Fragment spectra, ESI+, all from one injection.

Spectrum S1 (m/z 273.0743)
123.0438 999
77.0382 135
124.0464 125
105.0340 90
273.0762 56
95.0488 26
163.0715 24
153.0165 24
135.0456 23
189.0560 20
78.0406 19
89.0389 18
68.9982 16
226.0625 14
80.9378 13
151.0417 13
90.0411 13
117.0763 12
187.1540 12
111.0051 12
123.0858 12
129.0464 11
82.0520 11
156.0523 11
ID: Ion C15H13O5+, likely [M+H]+ of C15H12O5; structure open. RT 7.0 min.
Peak assignments: 273.0762: C15H13O5+ precursor | 123.0438: C7H7O2+ | 105.0340: C7H5O+ | 77.0382: C6H5+

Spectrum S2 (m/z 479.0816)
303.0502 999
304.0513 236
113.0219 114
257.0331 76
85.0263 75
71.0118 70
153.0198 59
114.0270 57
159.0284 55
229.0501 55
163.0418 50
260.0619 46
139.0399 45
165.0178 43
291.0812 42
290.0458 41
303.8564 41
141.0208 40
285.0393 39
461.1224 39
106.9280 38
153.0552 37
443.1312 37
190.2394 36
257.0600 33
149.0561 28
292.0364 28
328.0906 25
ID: [M+H]+ of C21H18O13; a weak lead is Quercetin-3-O-glucuronide, O=C(O)C1OC(Oc2c(-c3ccc(O)c(O)c3)oc3cc(O)cc(O)c3c2=O)C(O)C(O)C1O or something close to it. A better scan would help confirm this. RT 7.1 min.
Chance of each structure for C21H18O13 [M+H]+: 35% Quercetin-3-O-glucuronide, O=C(O)C1OC(Oc2c(-c3ccc(O)c(O)c3)oc3cc(O)cc(O)c3c2=O)C(O)C(O)C1O | 65% other
Peak assignments: 303.0502: C15H11O7+ | 229.0501: C13H9O4+ | 165.0178: C8H5O4+ | 159.0284: C6H7O5+ | 71.0118: C3H3O2+

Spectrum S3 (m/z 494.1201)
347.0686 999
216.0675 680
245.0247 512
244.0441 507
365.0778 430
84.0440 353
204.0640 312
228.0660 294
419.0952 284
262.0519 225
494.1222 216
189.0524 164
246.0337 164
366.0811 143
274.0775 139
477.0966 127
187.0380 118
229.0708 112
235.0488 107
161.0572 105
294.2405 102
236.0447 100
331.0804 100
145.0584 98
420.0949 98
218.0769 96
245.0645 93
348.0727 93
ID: Best ion formula, uncertain: C21H24N3O9S+. RT 7.2 min.
Chance of each structure for C21H23N3O9S [M+H]+: 12% CC1=C(SCC(NC(=O)CCC(N)C(=O)O)C(=O)NCC(=O)O)C(=O)c2c(O)cccc2C1=O | 88% other
Peak assignments: 494.1222: C21H24N3O9S+ precursor | 477.0966: C21H21N2O9S+ (NH3 lost) | 419.0952: C18H17N3O9+• | 365.0778: C19H13N2O6+ | 347.0686: C16H15N2O5S+ | 274.0775: C14H14N2O2S+• | 245.0645: C10H13O7+ | 244.0441: C9H10NO7+ | 218.0769: C7H12N3O5+ | 189.0524: C9H7N3O2+• | 161.0572: C8H7N3O+• | 84.0440: C4H6NO+

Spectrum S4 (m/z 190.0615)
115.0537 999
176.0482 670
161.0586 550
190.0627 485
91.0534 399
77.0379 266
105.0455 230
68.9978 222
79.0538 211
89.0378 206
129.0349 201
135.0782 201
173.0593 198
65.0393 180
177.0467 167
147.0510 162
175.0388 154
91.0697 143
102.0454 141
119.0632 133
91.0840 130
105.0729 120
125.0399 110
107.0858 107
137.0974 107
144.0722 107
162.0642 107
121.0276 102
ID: Best ion formula, uncertain: C9H8N3O2+. A better scan would help confirm this. RT 7.2 min.

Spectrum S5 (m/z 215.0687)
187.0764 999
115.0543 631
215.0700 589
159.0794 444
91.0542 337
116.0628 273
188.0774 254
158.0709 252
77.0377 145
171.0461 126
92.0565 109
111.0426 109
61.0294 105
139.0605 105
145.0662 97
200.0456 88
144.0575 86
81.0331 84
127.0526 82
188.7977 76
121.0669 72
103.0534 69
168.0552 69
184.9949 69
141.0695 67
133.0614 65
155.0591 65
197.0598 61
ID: Composition C13H11O3+; not identified further. A better scan would help confirm this. RT 7.3 min.

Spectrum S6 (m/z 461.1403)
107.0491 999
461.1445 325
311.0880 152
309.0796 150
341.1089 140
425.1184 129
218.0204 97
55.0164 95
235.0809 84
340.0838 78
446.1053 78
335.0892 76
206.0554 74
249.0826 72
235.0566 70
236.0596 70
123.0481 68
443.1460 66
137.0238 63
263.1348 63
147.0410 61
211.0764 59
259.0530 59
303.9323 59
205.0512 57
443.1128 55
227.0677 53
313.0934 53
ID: Best ion formula, uncertain: C23H25O10+. A better scan would help confirm this. RT 7.3 min.
Peak assignments: 461.1445: C23H25O10+ precursor | 235.0809: C9H15O7+ | 137.0238: C7H5O3+ | 107.0491: C7H7O+

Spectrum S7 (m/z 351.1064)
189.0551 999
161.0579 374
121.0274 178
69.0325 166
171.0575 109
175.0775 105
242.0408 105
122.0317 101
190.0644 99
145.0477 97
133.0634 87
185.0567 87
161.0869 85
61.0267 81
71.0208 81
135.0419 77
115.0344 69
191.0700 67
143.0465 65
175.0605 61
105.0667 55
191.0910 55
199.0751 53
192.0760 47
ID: Best ion formula, uncertain: C17H19O8+. A better scan would help confirm this. RT 7.4 min.
Peak assignments: 242.0408: C10H10O7+• | 199.0751: C13H11O2+ | 191.0700: C11H11O3+ | 189.0551: C11H9O3+ | 175.0605: C7H11O5+ | 121.0274: C7H5O2+ | 69.0325: C4H5O+

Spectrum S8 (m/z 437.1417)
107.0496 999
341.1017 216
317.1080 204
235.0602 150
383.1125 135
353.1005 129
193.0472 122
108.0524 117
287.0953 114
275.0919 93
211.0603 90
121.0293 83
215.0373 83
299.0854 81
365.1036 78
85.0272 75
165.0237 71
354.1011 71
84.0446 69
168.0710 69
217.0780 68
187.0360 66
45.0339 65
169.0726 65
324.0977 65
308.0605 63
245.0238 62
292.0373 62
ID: [M+H]+ of C21H24O10; a weak lead is Nothofagin, O=C(CCc1ccc(O)cc1)c1c(O)cc(O)c(C2OC(CO)C(O)C(O)C2O)c1O or something close to it. RT 7.5 min.
Chance of each structure for C21H24O10 [M+H]+: 26% Phloridzin, O=C(CCc1ccc(O)cc1)c1c(O)cc(O)cc1OC1OC(CO)C(O)C(O)C1O | 14% Nothofagin, O=C(CCc1ccc(O)cc1)c1c(O)cc(O)c(C2OC(CO)C(O)C(O)C2O)c1O | 60% other
Peak assignments: 383.1125: C21H19O7+ (3 H2O lost) | 353.1005: C20H17O6+ (CH8O4 lost) | 341.1017: C19H17O6+ (C2H8O4 lost) | 275.0919: C15H15O5+ | 235.0602: C12H11O5+ | 211.0603: C10H11O5+ | 107.0496: C7H7O+ | 45.0339: C2H5O+

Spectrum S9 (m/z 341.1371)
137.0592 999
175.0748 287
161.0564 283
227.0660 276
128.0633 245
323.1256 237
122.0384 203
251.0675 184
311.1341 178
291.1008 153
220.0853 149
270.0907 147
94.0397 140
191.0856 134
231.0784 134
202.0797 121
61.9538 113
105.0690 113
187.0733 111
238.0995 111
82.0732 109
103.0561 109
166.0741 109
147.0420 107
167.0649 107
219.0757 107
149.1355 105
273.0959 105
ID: Composition C20H21O5+; not identified further. Much of the strong signal is not assigned to this ion. RT 7.6 min.

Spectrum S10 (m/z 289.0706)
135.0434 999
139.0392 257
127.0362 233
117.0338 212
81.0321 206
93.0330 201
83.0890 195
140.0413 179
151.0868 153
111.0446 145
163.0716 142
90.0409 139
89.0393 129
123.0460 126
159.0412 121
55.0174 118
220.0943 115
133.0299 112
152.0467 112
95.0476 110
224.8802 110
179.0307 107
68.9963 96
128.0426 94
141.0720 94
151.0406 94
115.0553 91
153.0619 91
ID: Best ion formula, uncertain: C15H13O6+. RT 7.7 min.
Chance of each structure for C15H12O6 [M+H]+: 7% Okanin, O=C(C=Cc1ccc(O)c(O)c1)c1ccc(O)c(O)c1O | 4% O=C1c2cc(O)cc(O)c2OCC1c1ccc(O)c(O)c1 | 89% other
Peak assignments: 152.0467: C8H8O3+• | 139.0392: C7H7O3+ | 135.0434: C8H7O2+ | 117.0338: C8H5O+ | 111.0446: C6H7O2+ | 93.0330: C6H5O+ | 89.0393: C7H5+ | 68.9963: C3HO2+ | 55.0174: C3H3O+

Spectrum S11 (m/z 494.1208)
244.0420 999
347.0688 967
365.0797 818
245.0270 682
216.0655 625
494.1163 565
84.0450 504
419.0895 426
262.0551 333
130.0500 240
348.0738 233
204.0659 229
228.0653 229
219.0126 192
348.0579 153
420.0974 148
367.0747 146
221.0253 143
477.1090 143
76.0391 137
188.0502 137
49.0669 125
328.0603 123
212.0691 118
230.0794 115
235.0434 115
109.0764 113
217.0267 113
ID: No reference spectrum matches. Formula candidates: C21H24N3O9S+ (score 0.29, explains 91%). Precursor loses C2H5NO2 to 419.0895, C5H7NO3 to 365.0797. Small ions: 130.0500 C5H8NO3+, 109.0764 C6H9N2+, 76.0391 C2H6NO2+. RT 7.7 min.

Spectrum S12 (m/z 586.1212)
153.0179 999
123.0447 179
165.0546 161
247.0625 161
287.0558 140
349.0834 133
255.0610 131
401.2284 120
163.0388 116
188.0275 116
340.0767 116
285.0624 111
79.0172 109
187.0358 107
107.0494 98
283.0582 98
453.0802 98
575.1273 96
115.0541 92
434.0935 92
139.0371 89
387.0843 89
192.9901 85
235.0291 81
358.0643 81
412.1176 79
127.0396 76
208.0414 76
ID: Best ion formula, uncertain: C24H28NO14S+. A better scan would help confirm this. RT 7.7 min.
Peak assignments: 453.0802: C23H17O10+ | 434.0935: C16H20NO13+ | 387.0843: C23H15O6+ | 340.0767: C19H16O4S+• | 287.0558: C15H11O6+ | 283.0582: C20H11S+ | 247.0625: C10H15O5S+ | 235.0291: C4H11O11+ | 208.0414: C10H10NO2S+ | 165.0546: C9H9O3+ | 163.0388: C9H7O3+ | 153.0179: C7H5O4+ | 127.0396: C6H7O3+ | 123.0447: C7H7O2+ | 115.0541: C9H7+ | 107.0494: C7H7O+ | 79.0172: C5H3O+

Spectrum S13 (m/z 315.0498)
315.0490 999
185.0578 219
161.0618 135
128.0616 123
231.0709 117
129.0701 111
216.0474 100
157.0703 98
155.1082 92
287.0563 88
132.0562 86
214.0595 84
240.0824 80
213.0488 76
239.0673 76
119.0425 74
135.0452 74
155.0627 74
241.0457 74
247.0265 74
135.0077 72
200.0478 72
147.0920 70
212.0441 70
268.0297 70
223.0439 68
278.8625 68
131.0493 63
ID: Best ion formula, uncertain: C16H11O7+. A better scan would help confirm this. RT 7.8 min.

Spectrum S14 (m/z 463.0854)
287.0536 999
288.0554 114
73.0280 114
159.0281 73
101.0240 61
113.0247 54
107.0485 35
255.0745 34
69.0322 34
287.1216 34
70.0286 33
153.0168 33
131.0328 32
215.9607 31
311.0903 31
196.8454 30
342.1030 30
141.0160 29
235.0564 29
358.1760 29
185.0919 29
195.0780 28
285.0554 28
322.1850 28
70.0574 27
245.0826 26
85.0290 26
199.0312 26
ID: Ion C21H19O12+, likely [M+H]+ of C21H18O12; structure open. Likely class: Flavonoids. RT 7.8 min.
Chance of each structure for C21H18O12 [M+H]+: 10% Scutellarein-7-glucuronide, O=C(O)C1OC(Oc2cc3oc(-c4ccc(O)cc4)cc(=O)c3c(O)c2O)C(O)C(O)C1O | 5% Kaempferol 3-glucuronide, O=C(O)C1OC(Oc2c(-c3ccc(O)cc3)oc3cc(O)cc(O)c3c2=O)C(O)C(O)C1O | 3% Luteolin 3'-o-glucuronide, O=C(O)C1OC(Oc2cc(-c3cc(=O)c4c(O)cc(O)cc4o3)ccc2O)C(O)C(O)C1O | 82% other
Peak assignments: 287.0536: C15H11O6+ | 159.0281: C6H7O5+ | 101.0240: C4H5O3+ | 73.0280: C3H5O2+

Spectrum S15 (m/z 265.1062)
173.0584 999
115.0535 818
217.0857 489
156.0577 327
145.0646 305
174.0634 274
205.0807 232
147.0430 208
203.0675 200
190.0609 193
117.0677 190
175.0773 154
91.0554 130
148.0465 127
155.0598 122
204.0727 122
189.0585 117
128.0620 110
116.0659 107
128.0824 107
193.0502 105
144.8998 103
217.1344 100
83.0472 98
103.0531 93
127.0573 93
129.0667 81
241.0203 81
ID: Best ion formula, uncertain: C14H17O5+. The call may need more than this one scan. RT 7.8 min.
Peak assignments: 217.0857: C13H13O3+ (CH4O2 lost) | 173.0584: C11H9O2+ (C3H8O3 lost) | 156.0577: C11H8O+• | 147.0430: C9H7O2+ | 145.0646: C10H9O+ | 128.0620: C10H8+• | 115.0535: C9H7+ | 103.0531: C8H7+

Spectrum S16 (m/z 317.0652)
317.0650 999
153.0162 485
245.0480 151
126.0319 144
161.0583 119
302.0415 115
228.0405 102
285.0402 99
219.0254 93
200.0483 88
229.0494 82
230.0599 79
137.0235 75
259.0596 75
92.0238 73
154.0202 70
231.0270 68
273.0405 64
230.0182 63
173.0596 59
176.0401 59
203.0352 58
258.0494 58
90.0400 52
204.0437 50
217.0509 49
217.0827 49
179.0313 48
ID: Composition C16H13O7+; not identified further. RT 7.9 min.

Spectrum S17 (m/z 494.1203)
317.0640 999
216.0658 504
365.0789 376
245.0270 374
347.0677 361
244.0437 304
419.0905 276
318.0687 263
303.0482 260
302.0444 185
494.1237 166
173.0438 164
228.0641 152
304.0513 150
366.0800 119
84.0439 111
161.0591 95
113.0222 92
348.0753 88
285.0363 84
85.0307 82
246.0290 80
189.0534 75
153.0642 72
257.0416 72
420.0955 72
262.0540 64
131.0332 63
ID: [M+H]+ of C21H23N3O9S; a weak lead is CC1=C(SCC(NC(=O)CCC(N)C(=O)O)C(=O)NCC(=O)O)C(=O)c2c(O)cccc2C1=O or something close to it. Likely class: Carboxylic acids and derivatives. RT 8.1 min.
Chance of each structure for C21H23N3O9S [M+H]+: 33% CC1=C(SCC(NC(=O)CCC(N)C(=O)O)C(=O)NCC(=O)O)C(=O)c2c(O)cccc2C1=O | 67% other
Peak assignments: 494.1237: C21H24N3O9S+ precursor | 419.0905: C19H19N2O7S+ (C2H5NO2 lost) | 365.0789: C16H17N2O6S+ | 348.0753: C13H18NO8S+ | 347.0677: C16H15N2O5S+ | 304.0513: C14H12N2O4S+• | 262.0540: C13H12NO3S+ | 245.0270: C13H9O3S+ | 244.0437: C9H10NO7+ | 228.0641: C5H14N3O5S+ | 216.0658: C12H10NO3+ | 189.0534: C11H9O3+ | 173.0438: C7H9O5+ | 161.0591: C10H9O2+ | 131.0332: C5H7O4+ | 84.0439: C4H6NO+

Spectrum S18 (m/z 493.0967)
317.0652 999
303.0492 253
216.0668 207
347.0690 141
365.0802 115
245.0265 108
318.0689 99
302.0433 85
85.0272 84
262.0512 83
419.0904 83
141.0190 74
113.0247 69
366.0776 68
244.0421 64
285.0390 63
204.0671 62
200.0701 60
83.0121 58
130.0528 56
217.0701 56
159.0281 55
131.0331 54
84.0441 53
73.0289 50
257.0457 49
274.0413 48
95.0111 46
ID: Likely COc1cc(-c2oc3cc(O)cc(O)c3c(=O)c2OC2OC(C(=O)O)C(O)C(O)C2O)ccc1O or a close isomer (C22H20O13, [M+H]+). RT 8.1 min.
Chance of each structure for C22H20O13 [M+H]+: 45% COc1cc(-c2oc3cc(O)cc(O)c3c(=O)c2OC2OC(C(=O)O)C(O)C(O)C2O)ccc1O | 6% COc1cc(-c2oc3cc(O)cc(O)c3c(=O)c2OC(=O)C(O)C(O)C(O)C(O)C=O)ccc1O | 49% other
Peak assignments: 317.0652: C16H13O7+ | 303.0492: C15H11O7+ | 285.0390: C15H9O6+ | 159.0281: C6H7O5+ | 131.0331: C5H7O4+ | 83.0121: C4H3O2+ | 73.0289: C3H5O2+

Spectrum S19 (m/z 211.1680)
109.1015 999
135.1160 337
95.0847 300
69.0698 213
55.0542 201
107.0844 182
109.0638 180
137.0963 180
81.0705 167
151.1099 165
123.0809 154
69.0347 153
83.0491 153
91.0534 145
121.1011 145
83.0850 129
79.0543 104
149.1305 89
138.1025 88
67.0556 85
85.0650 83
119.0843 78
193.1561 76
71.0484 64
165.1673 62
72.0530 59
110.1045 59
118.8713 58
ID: Ion C13H23O2+, likely [M+H]+ of C13H22O2; structure open. RT 8.1 min.
Peak assignments: 137.0963: C9H13O+ (C4H10O lost) | 135.1160: C10H15+ (C3H8O2 lost) | 123.0809: C8H11O+ (C5H12O lost) | 121.1011: C9H13+ (C4H10O2 lost) | 109.1015: C8H13+ | 109.0638: C7H9O+ | 107.0844: C8H11+ | 95.0847: C7H11+ | 91.0534: C7H7+ | 85.0650: C5H9O+ | 83.0850: C6H11+ | 83.0491: C5H7O+ | 81.0705: C6H9+ | 79.0543: C6H7+ | 71.0484: C4H7O+ | 69.0698: C5H9+ | 55.0542: C4H7+

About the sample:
Acquired on: Bruker Daltonics maXis series
Sample metadata: run type: pooled QC; method: concentrated injection, positive mode
Data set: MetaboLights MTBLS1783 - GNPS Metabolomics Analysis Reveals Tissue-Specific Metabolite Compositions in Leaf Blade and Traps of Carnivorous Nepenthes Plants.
Keywords: GNPS Metabolomics MetaboLights
MassIVE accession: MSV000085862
